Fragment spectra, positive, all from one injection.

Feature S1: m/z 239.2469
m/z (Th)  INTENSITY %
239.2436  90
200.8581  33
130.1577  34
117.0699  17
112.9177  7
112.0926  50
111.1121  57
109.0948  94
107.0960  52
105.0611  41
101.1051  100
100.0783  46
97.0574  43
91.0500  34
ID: Small ions: 130.1577 C8H20N+, 101.1051 C5H13N2+. It comes off at 25.7 min.

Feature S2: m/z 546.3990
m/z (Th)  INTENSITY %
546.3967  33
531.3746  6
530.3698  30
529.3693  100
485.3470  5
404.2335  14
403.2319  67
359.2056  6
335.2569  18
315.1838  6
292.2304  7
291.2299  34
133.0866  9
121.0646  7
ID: Likely formula C29H52O8 ([M+NH4]+, ion C29H56NO8+). Class: Benzene and substituted derivatives. Estimated probability 0.89. It comes off at 25.8 min.
Possible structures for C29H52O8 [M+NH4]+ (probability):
  CCCCCCC(C)(C)c1ccc(OCCOCCOCCOCCOCCOCCOCCO)cc1 (0.06)
  CCCCCCCCCc1ccc(OCCOCCOCCOCCOCCOCCOCCO)cc1 (0.05)
  other (0.89)
Fragment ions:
  m/z 121.0646 C8H9O+
  m/z 291.2299 C19H31O2+
  m/z 359.2056 C18H31O7+ (C11H25NO lost)
  m/z 403.2319 C20H35O8+ (C9H21N lost)
  m/z 485.3470 C27H49O7+ (C2H7NO lost)
  m/z 529.3693 C29H53O8+ (NH3 lost)
  m/z 546.3967 C29H56NO8+ precursor

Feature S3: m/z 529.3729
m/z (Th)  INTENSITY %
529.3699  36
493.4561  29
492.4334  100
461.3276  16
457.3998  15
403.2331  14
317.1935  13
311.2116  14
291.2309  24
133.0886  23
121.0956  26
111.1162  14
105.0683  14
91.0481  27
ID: Ion formula probably C29H53O8+. This ion alone may not settle the call. Some main peaks are unassigned, so the spectrum may be mixed. It comes off at 25.8 min.

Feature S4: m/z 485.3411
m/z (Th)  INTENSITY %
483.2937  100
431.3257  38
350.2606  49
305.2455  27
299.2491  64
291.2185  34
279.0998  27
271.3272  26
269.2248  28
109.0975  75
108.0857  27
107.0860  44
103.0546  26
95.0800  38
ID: Small ions: 107.0860 C8H11+. It comes off at 25.9 min.

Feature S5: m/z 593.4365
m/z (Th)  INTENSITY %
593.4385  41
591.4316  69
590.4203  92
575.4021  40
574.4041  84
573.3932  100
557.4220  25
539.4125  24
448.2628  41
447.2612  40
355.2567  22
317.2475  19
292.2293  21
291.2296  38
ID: Ion formula probably C35H61O7+. This ion alone may not settle the call. It comes off at 25.9 min.

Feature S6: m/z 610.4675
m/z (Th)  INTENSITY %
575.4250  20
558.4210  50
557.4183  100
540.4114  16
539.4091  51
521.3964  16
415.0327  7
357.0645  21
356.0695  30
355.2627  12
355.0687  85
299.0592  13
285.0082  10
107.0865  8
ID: Likely formula C35H60O7 ([M+NH4]+, ion C35H64NO7+). Estimated probability 0.76. It comes off at 25.9 min.
Fragment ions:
  m/z 107.0865 C8H11+
  m/z 521.3964 C35H53O3+ (H11NO4 lost)
  m/z 539.4091 C35H55O4+ (H9NO3 lost)
  m/z 557.4183 C35H57O5+ (2 H2O + NH3 lost)
  m/z 575.4250 C35H59O6+ (H2O + NH3 lost)

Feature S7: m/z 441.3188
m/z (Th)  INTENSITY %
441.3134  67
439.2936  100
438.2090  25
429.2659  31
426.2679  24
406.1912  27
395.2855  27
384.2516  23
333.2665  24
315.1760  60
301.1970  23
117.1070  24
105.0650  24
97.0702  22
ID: Ion formula probably C25H45O6+. This ion alone may not settle the call. Some main peaks are unassigned, so the spectrum may be mixed. It comes off at 25.9 min.

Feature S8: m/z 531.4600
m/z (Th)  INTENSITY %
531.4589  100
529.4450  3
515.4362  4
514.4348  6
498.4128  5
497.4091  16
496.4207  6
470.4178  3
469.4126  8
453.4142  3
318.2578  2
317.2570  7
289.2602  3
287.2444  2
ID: Formula candidates: C30H60N4NaO2+ 0.17. Losses from the precursor: NH3 to 514.4348, H2O + NH3 to 496.4207, C6H6 to 453.4142. It comes off at 26.0 min.

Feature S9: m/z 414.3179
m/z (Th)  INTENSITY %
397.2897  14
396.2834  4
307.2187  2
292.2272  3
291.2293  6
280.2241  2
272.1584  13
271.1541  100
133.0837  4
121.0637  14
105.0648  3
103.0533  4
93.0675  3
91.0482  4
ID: [M+NH4]+ of C23H40O5; a weak lead is CCCCCCC(C)(C)c1ccc(OCCOCCOCCOCCO)cc1 or something close to it. Estimated probability 0.51. It comes off at 26.0 min.
Possible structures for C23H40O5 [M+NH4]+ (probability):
  CCCCCCC(C)(C)c1ccc(OCCOCCOCCOCCO)cc1 (0.41)
  other (0.59)
Fragment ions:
  m/z 103.0533 C8H7+
  m/z 121.0637 C8H9O+
  m/z 271.1541 C14H23O5+ (C9H21N lost)
  m/z 397.2897 C23H41O5+ (NH3 lost)

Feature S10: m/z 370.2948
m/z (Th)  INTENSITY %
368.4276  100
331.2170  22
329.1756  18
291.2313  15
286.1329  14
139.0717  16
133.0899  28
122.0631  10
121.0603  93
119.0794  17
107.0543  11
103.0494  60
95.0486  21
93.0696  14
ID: Ion formula probably C21H40NO4+. Some main peaks are unassigned, so the spectrum may be mixed. It comes off at 26.1 min.

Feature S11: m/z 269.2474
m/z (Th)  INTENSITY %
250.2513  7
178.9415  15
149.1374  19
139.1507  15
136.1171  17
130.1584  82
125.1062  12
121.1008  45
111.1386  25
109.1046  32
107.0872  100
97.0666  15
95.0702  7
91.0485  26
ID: No confident match or formula. It comes off at 26.1 min.

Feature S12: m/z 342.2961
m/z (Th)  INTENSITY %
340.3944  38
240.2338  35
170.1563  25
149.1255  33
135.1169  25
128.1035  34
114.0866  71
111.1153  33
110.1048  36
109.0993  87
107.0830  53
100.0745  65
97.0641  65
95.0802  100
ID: Small ions: 135.1169 C10H15+, 111.1153 C8H15+. It comes off at 26.2 min.

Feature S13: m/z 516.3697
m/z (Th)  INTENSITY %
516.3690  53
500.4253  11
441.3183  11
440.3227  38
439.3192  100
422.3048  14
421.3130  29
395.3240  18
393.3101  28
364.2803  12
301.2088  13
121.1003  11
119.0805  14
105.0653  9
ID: Ion formula probably C31H50NO5+. Estimated probability 0.60. It comes off at 26.3 min.
Fragment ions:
  m/z 121.1003 C9H13+
  m/z 364.2803 C22H38NO3+ (C9H12O2 lost)
  m/z 393.3101 C28H41O+ (C3H9NO4 lost)
  m/z 421.3130 C29H41O2+ (C2H9NO3 lost)
  m/z 422.3048 C28H40NO2+ (C3H10O3 lost)
  m/z 439.3192 C29H43O3+ (C2H7NO2 lost)
  m/z 516.3690 C31H50NO5+ precursor

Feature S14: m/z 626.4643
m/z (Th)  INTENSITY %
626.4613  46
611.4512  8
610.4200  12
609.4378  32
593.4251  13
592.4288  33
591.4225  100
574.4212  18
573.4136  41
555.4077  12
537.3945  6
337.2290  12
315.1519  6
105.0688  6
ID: Losses from the precursor: NH3 to 609.4378, H2O + NH3 to 591.4225. It comes off at 26.3 min.

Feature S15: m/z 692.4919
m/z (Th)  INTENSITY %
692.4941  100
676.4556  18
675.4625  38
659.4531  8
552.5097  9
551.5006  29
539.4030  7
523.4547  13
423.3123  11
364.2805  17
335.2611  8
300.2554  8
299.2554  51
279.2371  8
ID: Ion formula probably C36H70NO11+. A better scan would help confirm this. Estimated probability 0.67. It comes off at 26.4 min.
Fragment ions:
  m/z 299.2554 C18H35O3+
  m/z 300.2554 C17H34NO3+
  m/z 551.5006 C35H67O4+ (CH3NO7 lost)
  m/z 675.4625 C36H67O11+ (NH3 lost)
  m/z 676.4556 C35H66NO11+ (CH4 lost)

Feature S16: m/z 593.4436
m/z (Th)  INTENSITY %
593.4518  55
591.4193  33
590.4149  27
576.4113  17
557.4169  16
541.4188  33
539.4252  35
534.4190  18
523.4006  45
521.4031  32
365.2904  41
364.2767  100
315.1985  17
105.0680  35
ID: Ion formula probably C35H61O7+. This ion alone may not settle the call. Estimated probability 0.74. It comes off at 26.5 min.
Fragment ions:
  m/z 105.0680 C8H9+
  m/z 365.2904 C19H41O6+
  m/z 523.4006 C31H55O6+ (C4H6O lost)
  m/z 539.4252 C32H59O6+ (C3H2O lost)
  m/z 557.4169 C35H57O5+ (2 H2O lost)

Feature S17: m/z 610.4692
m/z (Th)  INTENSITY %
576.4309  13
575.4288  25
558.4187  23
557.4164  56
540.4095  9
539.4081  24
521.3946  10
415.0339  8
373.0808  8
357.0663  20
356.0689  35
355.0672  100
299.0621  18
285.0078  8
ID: Ion formula probably C35H64NO7+. Some main peaks are unassigned, so the spectrum may be mixed. It comes off at 26.5 min.

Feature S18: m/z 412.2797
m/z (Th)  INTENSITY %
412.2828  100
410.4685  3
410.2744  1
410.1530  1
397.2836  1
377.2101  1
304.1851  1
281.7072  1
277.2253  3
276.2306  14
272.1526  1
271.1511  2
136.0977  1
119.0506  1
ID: Formula candidates: C21H38N3O5+ 0.11. It comes off at 26.6 min.

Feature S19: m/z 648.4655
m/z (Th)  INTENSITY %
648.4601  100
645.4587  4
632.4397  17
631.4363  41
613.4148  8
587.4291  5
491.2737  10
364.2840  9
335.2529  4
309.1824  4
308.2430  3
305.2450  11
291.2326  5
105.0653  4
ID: Formula candidates: C41H62NO5+ 0.30; C38H63N3NaO4+ 0.08. Losses from the precursor: NH3 to 631.4363. It comes off at 26.7 min.

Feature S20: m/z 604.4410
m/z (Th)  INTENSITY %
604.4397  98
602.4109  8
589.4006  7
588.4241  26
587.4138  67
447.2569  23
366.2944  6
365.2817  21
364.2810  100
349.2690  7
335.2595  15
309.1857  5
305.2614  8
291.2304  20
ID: Likely formula C32H58O9 ([M+NH4]+, ion C32H62NO9+). A better scan would help confirm this. Estimated probability 0.77. It comes off at 26.7 min.
Fragment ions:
  m/z 291.2304 C19H31O2+
  m/z 366.2944 C22H40NO3+
  m/z 447.2569 C22H39O9+ (C10H23N lost)
  m/z 587.4138 C32H59O9+ (NH3 lost)
  m/z 604.4397 C32H62NO9+ precursor

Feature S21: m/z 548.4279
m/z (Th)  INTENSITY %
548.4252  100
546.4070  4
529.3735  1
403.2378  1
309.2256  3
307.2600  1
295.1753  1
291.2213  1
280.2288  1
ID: Formula candidates: C33H58NO5+ 0.13. It comes off at 26.8 min.

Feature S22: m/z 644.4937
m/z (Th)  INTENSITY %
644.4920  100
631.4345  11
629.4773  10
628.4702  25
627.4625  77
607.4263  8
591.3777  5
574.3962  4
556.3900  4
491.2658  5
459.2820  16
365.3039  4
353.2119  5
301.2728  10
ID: Likely formula C32H66O11 ([M+NH4]+, ion C32H70NO11+). Estimated probability 0.74. It comes off at 26.8 min.
Possible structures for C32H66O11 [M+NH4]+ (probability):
  CCCCCCCCCCCCOCCOCCOCCOCCOCCOCCOCCOCCOCCOCCO (0.49)
  other (0.51)
Fragment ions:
  m/z 301.2728 C18H37O3+
  m/z 459.2820 C20H43O11+ (C12H27N lost)
  m/z 627.4625 C32H67O11+ (NH3 lost)
  m/z 644.4920 C32H70NO11+ precursor

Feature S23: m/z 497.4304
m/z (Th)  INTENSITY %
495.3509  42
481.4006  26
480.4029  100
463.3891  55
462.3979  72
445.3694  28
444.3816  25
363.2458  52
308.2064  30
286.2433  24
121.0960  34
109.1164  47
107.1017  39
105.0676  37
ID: Losses from the precursor: NH3 to 480.4029. It comes off at 26.9 min.

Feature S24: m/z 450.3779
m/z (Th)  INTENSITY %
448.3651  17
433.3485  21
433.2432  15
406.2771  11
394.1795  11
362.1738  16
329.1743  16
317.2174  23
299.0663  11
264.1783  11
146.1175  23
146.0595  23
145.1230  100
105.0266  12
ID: Formula candidates: C24H52NO6+ 0.48. Losses from the precursor: NH3 to 433.3485. It comes off at 26.9 min.

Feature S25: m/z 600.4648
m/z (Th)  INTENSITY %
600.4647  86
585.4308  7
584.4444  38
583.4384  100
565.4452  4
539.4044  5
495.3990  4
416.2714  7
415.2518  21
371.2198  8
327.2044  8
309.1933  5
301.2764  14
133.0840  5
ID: [M+NH4]+ of C30H62O10; a weak lead is Polidocanol, CCCCCCCCCCCCOCCOCCOCCOCCOCCOCCOCCOCCOCCO or something close to it. A better scan would help confirm this. Estimated probability 0.64. It comes off at 27.0 min.
Possible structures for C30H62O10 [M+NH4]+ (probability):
  Polidocanol, CCCCCCCCCCCCOCCOCCOCCOCCOCCOCCOCCOCCOCCO (0.64)
  other (0.36)
Fragment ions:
  m/z 133.0840 C6H13O3+
  m/z 415.2518 C18H39O10+ (C12H27N lost)
  m/z 583.4384 C30H63O10+ (NH3 lost)
  m/z 600.4647 C30H66NO10+ precursor

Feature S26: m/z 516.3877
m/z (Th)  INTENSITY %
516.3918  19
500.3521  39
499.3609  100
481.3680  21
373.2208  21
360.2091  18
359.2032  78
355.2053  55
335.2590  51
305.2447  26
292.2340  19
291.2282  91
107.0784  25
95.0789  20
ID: Ion formula probably C28H54NO7+. Some main peaks are unassigned, so the spectrum may be mixed. It comes off at 27.0 min.

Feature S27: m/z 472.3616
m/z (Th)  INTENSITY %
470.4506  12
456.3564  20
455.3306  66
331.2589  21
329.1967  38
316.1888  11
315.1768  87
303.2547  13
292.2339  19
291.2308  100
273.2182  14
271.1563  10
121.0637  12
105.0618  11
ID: Ion formula probably C26H50NO6+. A better scan would help confirm this. Estimated probability 0.75. It comes off at 27.1 min.
Fragment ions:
  m/z 121.0637 C8H9O+
  m/z 303.2547 C17H35O4+ (C9H15NO2 lost)
  m/z 315.1768 C16H27O6+ (C10H23N lost)
  m/z 329.1967 C17H29O6+ (C9H21N lost)
  m/z 455.3306 C26H47O6+ (NH3 lost)

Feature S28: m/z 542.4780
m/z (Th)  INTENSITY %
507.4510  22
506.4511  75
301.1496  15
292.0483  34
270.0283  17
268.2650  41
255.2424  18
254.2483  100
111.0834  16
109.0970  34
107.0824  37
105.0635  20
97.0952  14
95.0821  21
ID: Ion formula probably C32H64NO5+. It comes off at 27.2 min.

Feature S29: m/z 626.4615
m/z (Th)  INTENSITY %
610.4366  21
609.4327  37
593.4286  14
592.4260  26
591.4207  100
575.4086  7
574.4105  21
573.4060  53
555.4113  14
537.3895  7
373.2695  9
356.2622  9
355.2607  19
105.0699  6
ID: Formula candidates: C42H60NO3+ 0.16. Losses from the precursor: NH3 to 609.4327, H2O + NH3 to 591.4207. Small ions: 105.0699 C8H9+. It comes off at 27.2 min.

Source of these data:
Organism or sample type: Bacteria (unidentified marine isolate)
Acquired on: micrOTOF-Q II
Method: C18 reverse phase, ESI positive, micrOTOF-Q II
Medium: A1 liquid medium
Insecticidal activity class: C
Material: bacterial culture extract
Extract: ethyl acetate
Project: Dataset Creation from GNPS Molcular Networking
